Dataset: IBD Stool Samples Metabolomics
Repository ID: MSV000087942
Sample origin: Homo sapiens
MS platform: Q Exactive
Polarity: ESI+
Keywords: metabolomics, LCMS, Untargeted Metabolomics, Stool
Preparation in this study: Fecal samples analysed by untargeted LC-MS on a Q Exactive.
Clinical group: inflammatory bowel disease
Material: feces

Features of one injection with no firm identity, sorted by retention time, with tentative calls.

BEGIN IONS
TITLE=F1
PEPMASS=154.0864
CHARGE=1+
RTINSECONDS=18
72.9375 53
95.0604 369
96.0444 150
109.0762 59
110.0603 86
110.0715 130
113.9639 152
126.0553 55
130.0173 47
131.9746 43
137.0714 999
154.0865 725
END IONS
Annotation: Ion formula probably C8H12NO2+. Much of the strong signal is not assigned to this ion.

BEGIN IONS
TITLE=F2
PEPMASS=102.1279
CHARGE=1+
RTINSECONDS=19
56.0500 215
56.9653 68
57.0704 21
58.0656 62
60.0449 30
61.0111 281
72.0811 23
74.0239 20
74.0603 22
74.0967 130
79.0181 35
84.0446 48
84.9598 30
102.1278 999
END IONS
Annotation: Ion formula C6H16N+; adduct and structure open.

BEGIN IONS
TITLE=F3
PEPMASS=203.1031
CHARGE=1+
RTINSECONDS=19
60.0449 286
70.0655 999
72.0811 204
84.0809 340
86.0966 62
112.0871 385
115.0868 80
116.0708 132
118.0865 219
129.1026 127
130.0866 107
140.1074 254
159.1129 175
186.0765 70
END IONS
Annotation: Likely formula C8H14N2O4 ([M+H]+, ion C8H15N2O4+). Class: Carboxylic acids and derivatives. A better scan would help confirm this.
Peaks:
- 186.0765 C8H12NO4+ loss of NH3
- 159.1129 C7H15N2O2+ loss of CO2
- 130.0866 C6H12NO2+ loss of C2H3NO2
- 129.1026 C6H13N2O+ loss of C2H2O3
- 118.0865 C5H12NO2+ loss of C3H3NO2
- 116.0708 C5H10NO2+ loss of C3H5NO2
- 115.0868 C5H11N2O+ loss of C3H4O3
- 86.0966 C5H12N+
- 84.0809 C5H10N+
- 72.0811 C4H10N+
- 70.0655 C4H8N+
- 60.0449 C2H6NO+

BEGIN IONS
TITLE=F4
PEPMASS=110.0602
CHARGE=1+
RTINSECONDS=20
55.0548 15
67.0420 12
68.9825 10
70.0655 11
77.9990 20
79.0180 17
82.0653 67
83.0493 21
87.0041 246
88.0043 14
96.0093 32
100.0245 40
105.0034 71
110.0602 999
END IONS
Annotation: Ion formula probably C6H8NO+. A better scan would help confirm this.

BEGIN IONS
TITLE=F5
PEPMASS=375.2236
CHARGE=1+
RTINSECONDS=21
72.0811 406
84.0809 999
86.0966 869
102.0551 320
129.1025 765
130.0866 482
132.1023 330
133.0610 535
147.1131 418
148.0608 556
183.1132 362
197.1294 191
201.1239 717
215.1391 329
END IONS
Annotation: [M+H]+ of C16H30N4O6; a weak lead is aspartylisoleucyllysine, CCC(C)C(NC(=O)C(N)CC(=O)O)C(=O)NC(CCCCN)C(=O)O or something close to it. Class: Polypeptides.
Peaks:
- 215.1391 C10H19N2O3+
- 201.1239 C9H17N2O3+
- 197.1294 C10H17N2O2+
- 183.1132 C9H15N2O2+
- 148.0608 C5H10NO4+
- 147.1131 C6H15N2O2+
- 133.0610 C4H9N2O3+
- 132.1023 C6H14NO2+
- 130.0866 C6H12NO2+
- 129.1025 C6H13N2O+
- 102.0551 C4H8NO2+
- 86.0966 C5H12N+
- 84.0809 C5H10N+
- 72.0811 C4H10N+

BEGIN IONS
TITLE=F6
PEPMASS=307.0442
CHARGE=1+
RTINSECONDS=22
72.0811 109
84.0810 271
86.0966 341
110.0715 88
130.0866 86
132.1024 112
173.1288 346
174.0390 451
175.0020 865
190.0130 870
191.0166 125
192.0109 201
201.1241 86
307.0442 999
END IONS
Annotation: [M+K]+ of C10H12N4O5, probably Inosine, O=c1nc[nH]c2c1ncn2C1OC(CO)C(O)C1O. Class: Purine nucleosides. This ion alone may not settle the call.
Peaks:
- 307.0442 precursor
- 175.0020 C5H4KN4O+
- 110.0715 C5H8N3+
- 84.0810 C5H10N+
- 72.0811 C4H10N+

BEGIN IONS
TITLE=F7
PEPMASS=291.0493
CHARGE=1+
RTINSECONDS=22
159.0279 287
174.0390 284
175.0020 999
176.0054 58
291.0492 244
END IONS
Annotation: [M+K]+ of C10H12N4O4; a weak lead is Deoxyinosine, O=c1[nH]cnc2c1ncn2C1CC(O)C(CO)O1 or something close to it. This ion alone may not settle the call.
Peaks:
- 291.0492 precursor
- 174.0390 C4H6N4O4+•

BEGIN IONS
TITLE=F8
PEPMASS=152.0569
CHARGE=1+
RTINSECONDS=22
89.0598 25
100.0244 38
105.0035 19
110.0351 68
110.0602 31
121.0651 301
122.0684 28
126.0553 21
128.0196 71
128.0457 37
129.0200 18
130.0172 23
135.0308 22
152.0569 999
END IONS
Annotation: Ion formula C5H6N5O+; adduct and structure open.

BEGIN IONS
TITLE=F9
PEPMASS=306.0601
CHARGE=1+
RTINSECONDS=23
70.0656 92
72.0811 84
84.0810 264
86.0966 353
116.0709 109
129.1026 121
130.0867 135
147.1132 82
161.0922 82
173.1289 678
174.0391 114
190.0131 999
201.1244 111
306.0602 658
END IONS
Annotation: Likely formula C10H13N5O4 ([M+K]+, ion C10H13KN5O4+). This ion alone may not settle the call.
Peaks:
- 306.0602 precursor
- 130.0867 C6H12NO2+
- 116.0709 C5H10NO2+
- 84.0810 C5H10N+
- 72.0811 C4H10N+
- 70.0656 C4H8N+

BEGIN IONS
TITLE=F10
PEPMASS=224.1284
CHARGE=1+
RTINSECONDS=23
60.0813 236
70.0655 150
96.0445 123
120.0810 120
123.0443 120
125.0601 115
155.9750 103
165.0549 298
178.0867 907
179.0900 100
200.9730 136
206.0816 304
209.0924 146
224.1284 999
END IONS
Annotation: Ion formula probably C12H18NO3+.
Peaks:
- 224.1284 precursor
- 178.0867 C10H12NO2+ loss of C2H6O
- 165.0549 C9H9O3+ loss of C3H9N
- 125.0601 C7H9O2+ loss of C5H9NO
- 123.0443 C7H7O2+
- 120.0810 C8H10N+
- 96.0445 C5H6NO+
- 70.0655 C4H8N+
- 60.0813 C3H10N+

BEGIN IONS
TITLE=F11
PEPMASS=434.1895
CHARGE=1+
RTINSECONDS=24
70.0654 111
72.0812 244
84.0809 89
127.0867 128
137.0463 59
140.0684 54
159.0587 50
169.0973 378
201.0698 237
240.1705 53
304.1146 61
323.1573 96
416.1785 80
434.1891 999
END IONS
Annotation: Likely formula C17H31N5O4S2 ([M+H]+, ion C17H32N5O4S2+). Class: Carboxylic acids and derivatives.
Peaks:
- 434.1891 precursor
- 416.1785 C17H30N5O3S2+ loss of H2O
- 323.1573 C12H27N4O2S2+
- 304.1146 C12H22N3O2S2+
- 240.1705 C12H22N3O2+
- 169.0973 C8H13N2O2+
- 159.0587 C6H11N2OS+
- 127.0867 C6H11N2O+
- 84.0809 C5H10N+
- 72.0812 C4H10N+
- 70.0654 C4H8N+

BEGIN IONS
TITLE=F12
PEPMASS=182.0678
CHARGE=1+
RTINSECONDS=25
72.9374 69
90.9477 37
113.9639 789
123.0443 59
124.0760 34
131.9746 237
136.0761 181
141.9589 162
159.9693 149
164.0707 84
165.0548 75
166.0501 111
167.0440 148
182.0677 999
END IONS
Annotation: Ion formula probably C6H8N5O2+. A better scan would help confirm this. Much of the strong signal is not assigned to this ion.

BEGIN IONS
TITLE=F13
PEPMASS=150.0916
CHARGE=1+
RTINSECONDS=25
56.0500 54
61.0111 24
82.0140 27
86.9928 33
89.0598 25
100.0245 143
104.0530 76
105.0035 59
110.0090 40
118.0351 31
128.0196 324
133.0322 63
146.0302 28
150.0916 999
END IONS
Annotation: Ion formula probably C9H12NO+. This ion alone may not settle the call.

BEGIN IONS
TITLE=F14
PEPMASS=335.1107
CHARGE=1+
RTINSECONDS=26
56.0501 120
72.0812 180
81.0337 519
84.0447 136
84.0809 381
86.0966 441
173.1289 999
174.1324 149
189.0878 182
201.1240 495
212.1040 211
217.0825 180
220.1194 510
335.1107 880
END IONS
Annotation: Fragments with one fitting formula: 173.1289 C8H17N2O2+, 86.0966 C5H12N+, 84.0809 C5H10N+, 84.0447 C4H6NO+, 81.0337 C5H5O+, 72.0812 C4H10N+.

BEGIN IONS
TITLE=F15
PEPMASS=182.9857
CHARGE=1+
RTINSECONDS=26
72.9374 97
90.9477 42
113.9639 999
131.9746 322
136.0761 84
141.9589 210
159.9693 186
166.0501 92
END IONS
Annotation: Likely inorganic or metal-containing ion.

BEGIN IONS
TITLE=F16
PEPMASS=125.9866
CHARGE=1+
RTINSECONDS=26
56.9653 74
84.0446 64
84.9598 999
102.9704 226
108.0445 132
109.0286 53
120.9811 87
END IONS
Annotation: Likely calcium adduct ion: CaC3H4NO2+.

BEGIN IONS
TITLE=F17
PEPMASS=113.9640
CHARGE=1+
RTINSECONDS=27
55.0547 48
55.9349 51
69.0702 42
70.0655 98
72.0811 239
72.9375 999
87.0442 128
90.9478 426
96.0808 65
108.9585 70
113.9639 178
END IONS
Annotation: Likely iron adduct ion: FeC2H4NO+.

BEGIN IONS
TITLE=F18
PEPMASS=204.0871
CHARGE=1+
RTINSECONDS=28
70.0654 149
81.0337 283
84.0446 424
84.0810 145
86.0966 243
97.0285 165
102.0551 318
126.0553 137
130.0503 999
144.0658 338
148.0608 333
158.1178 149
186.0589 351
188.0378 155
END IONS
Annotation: [M+H]+ of C8H13NO5; a weak lead is 2-(propanoylamino)pentanedioic acid, CCC(=O)NC(CCC(=O)O)C(=O)O or something close to it. Class: Carboxylic acids and derivatives.
Ranked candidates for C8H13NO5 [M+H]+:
- 2-(propanoylamino)pentanedioic acid, CCC(=O)NC(CCC(=O)O)C(=O)O: 39%
- other: 61%
Peaks:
- 148.0608 C5H10NO4+ loss of C3H4O
- 144.0658 C6H10NO3+ loss of C2H4O2
- 130.0503 C5H8NO3+ loss of C3H6O2
- 126.0553 C6H8NO2+ loss of C2H6O3
- 102.0551 C4H8NO2+
- 97.0285 C5H5O2+
- 86.0966 C5H12N+
- 84.0810 C5H10N+
- 84.0446 C4H6NO+
- 81.0337 C5H5O+
- 70.0654 C4H8N+

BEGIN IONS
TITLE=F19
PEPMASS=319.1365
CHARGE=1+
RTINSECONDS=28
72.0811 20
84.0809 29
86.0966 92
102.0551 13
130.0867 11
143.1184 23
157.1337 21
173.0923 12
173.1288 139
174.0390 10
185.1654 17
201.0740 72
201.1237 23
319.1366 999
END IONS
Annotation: Fragments with one fitting formula: 173.1288 C8H17N2O2+, 173.0923 C7H13N2O3+, 157.1337 C8H17N2O+, 143.1184 C7H15N2O+, 130.0867 C6H12NO2+, 102.0551 C4H8NO2+, 86.0966 C5H12N+, 84.0809 C5H10N+, 72.0811 C4H10N+.

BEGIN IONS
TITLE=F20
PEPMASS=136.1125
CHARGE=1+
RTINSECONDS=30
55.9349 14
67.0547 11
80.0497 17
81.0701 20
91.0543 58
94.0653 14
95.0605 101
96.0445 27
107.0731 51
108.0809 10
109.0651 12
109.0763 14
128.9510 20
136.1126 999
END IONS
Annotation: Ion formula C9H14N+; adduct and structure open.

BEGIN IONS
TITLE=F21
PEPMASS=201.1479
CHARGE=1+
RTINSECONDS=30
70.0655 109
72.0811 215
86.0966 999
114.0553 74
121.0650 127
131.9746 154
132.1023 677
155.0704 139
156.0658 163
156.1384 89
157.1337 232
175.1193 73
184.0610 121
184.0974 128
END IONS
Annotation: Fragments with one fitting formula: 157.1337 C8H17N2O+, 156.1384 C9H18NO+, 132.1023 C6H14NO2+.

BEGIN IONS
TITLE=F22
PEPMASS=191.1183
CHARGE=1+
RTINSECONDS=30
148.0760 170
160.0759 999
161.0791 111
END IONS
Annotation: [M+H]+ of C11H14N2O, probably N-Methylserotonin, CNCCc1c[nH]c2ccc(O)cc12. Class: Indoles and derivatives.
Ranked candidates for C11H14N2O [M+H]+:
- N-Methylserotonin, CNCCc1c[nH]c2ccc(O)cc12: 78%
- other: 22%
Peaks:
- 160.0759 C10H10NO+ loss of CH5N
- 148.0760 C9H10NO+ loss of C2H5N

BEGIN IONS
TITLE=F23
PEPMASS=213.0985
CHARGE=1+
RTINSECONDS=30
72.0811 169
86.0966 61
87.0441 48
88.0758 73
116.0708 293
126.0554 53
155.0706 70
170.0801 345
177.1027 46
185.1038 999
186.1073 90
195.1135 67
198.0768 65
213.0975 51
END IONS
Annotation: [M+H]+ of C8H12N4O3; best candidate, uncertain: CN(C=O)c1c(N)n(C)c(=O)n(C)c1=O. Class: Diazines.
Ranked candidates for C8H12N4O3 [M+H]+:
- CN(C=O)c1c(N)n(C)c(=O)n(C)c1=O: 62%
- other: 38%
Peaks:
- 213.0975 precursor
- 185.1038 C7H13N4O2+ loss of CO
- 170.0801 C6H10N4O2+•
- 126.0554 C6H8NO2+ loss of C2H5N3O
- 116.0708 C5H10NO2+ loss of C3H3N3O
- 88.0758 C4H10NO+
- 87.0441 C4H7O2+
- 86.0966 C5H12N+
- 72.0811 C4H10N+

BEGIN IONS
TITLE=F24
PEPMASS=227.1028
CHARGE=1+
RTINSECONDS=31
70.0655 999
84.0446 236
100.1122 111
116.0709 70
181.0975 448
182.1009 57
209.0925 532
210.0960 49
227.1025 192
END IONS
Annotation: [M+H]+ of C10H14N2O4; probably Cyclo(Pro-Glu), O=C(O)CCC1NC(=O)C2CCCN2C1=O or a near isomer. Class: Carboxylic acids and derivatives.
Ranked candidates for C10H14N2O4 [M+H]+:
- Cyclo(Pro-Glu), O=C(O)CCC1NC(=O)C2CCCN2C1=O: 74%
- other: 26%
Peaks:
- 227.1025 precursor
- 209.0925 C10H13N2O3+ loss of H2O
- 181.0975 C9H13N2O2+ loss of CH2O2
- 116.0709 C5H10NO2+
- 84.0446 C4H6NO+
- 70.0655 C4H8N+

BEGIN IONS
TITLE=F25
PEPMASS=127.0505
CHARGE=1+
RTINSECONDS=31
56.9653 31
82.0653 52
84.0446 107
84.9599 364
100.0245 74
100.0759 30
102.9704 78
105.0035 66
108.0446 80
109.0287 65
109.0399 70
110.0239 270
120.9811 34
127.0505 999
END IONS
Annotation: [M+H]+ of C5H6N2O2, probably Thymine, Cc1cnc(O)nc1O.

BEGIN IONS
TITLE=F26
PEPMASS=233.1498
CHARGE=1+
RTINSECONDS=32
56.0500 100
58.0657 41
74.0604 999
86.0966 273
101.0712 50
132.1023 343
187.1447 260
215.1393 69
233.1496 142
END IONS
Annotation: Likely formula C10H20N2O4 ([M+H]+, ion C10H21N2O4+). Class: Carboxylic acids and derivatives.
Ranked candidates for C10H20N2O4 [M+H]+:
- Threonylleucine, CC(C)CC(NC(=O)C(N)C(C)O)C(=O)O: 30%
- Thr-Ile, CCC(C)C(NC(=O)C(N)C(C)O)C(=O)O: 10%
- other: 60%
Peaks:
- 233.1496 precursor
- 215.1393 C10H19N2O3+ loss of H2O
- 187.1447 C9H19N2O2+ loss of CH2O2
- 132.1023 C6H14NO2+
- 101.0712 C4H9N2O+
- 86.0966 C5H12N+
- 74.0604 C3H8NO+
- 58.0657 C3H8N+
- 56.0500 C3H6N+

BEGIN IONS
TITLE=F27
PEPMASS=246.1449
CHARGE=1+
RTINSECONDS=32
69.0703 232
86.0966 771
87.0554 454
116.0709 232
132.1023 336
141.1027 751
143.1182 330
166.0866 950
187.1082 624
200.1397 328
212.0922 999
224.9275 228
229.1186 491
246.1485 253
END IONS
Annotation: Likely formula C10H19N3O4 ([M+H]+, ion C10H20N3O4+). Class: Carboxylic acids and derivatives.
Ranked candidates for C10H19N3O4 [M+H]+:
- Asparaginyl-Isoleucine, CCC(C)C(NC(=O)C(N)CC(N)=O)C(=O)O: 18%
- Asn-Leu, CC(C)CC(NC(=O)C(N)CC(N)=O)C(=O)O: 4%
- other: 78%
Peaks:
- 229.1186 C10H17N2O4+ loss of NH3
- 200.1397 C9H18N3O2+ loss of CH2O2
- 187.1082 C8H15N2O3+ loss of C2H5NO
- 166.0866 C9H12NO2+ loss of CH8N2O2
- 143.1182 C7H15N2O+
- 141.1027 C7H13N2O+
- 132.1023 C6H14NO2+
- 116.0709 C5H10NO2+
- 87.0554 C3H7N2O+
- 86.0966 C5H12N+
- 69.0703 C5H9+

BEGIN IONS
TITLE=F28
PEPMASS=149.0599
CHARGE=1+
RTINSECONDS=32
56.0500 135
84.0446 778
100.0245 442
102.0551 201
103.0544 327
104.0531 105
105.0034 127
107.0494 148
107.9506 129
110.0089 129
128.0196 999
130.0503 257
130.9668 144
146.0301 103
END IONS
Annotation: Ion formula C9H9O2+; adduct and structure open. A better scan would help confirm this. Much of the strong signal is not assigned to this ion.

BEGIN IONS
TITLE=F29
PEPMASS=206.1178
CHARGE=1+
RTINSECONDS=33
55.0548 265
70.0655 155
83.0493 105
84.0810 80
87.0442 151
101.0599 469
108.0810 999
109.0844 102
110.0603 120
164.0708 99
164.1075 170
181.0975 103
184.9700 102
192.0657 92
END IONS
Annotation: Likely formula C12H15NO2 ([M+H]+, ion C12H16NO2+).
Peaks:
- 164.1075 C10H14NO+ loss of C2H2O
- 164.0708 C9H10NO2+ loss of C3H6
- 110.0603 C6H8NO+ loss of C6H8O
- 108.0810 C7H10N+ loss of C5H6O2
- 101.0599 C5H9O2+
- 87.0442 C4H7O2+
- 84.0810 C5H10N+
- 83.0493 C5H7O+
- 70.0655 C4H8N+
- 55.0548 C4H7+
